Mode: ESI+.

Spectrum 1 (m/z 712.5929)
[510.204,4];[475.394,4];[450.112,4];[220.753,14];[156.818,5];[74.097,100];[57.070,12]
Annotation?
By mass alone: 74.097 C4H12N+, 57.070 C4H9+. Retention time: 379 s.

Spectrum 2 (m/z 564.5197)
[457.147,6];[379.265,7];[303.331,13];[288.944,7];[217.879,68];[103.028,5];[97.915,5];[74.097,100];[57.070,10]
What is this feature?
By mass alone: 74.097 C4H12N+, 57.070 C4H9+. Retention time: 398 s.

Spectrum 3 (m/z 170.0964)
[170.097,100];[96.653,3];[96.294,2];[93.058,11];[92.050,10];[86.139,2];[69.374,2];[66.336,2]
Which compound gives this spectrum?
The ion is C12H12N+. Estimated probability 1.00. Retention time: 422 s.
Peak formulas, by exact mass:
  170.097 precursor
  93.058 C6H7N+•
  92.050 C6H6N+ loss of C6H6

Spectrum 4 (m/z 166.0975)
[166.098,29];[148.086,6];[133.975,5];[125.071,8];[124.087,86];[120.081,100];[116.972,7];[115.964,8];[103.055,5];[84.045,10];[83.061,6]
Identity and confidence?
The ion is C8H12N3O+. Retention time: 487 s.

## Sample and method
Listed for the study as a whole: Botrytis cinerea, Bacillus subtilis
Mass spectrometer: Q Exactive HF
Study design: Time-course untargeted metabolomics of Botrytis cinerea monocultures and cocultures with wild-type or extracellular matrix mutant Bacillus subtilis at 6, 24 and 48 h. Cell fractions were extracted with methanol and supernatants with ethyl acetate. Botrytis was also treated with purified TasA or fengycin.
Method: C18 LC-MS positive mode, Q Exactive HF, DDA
Study: Botrytis-Bacillus - Interaction
Tags: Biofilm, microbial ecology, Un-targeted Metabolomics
